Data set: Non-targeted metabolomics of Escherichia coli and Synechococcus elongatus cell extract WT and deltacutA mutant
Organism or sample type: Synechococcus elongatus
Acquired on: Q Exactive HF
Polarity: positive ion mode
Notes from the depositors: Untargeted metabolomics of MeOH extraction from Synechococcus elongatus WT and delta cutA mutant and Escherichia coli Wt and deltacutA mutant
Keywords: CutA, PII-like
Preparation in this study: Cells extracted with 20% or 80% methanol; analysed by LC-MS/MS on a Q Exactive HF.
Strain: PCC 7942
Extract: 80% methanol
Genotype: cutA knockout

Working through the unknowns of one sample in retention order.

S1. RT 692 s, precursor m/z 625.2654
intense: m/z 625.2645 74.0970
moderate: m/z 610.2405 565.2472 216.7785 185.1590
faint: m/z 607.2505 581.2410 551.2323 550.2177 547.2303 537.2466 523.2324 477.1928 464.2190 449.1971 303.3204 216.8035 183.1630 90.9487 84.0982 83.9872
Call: Ion formula probably C35H37N4O7+.

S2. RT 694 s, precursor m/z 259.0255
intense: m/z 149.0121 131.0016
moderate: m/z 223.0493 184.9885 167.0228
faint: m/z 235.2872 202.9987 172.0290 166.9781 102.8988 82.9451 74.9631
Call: Reads as metal adduct ion. Estimated probability 0.63.

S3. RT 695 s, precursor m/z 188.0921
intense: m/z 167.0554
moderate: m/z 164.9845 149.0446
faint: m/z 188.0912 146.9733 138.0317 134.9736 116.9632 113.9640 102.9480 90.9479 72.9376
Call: Reads as siloxane background ion. Estimated probability 0.95.
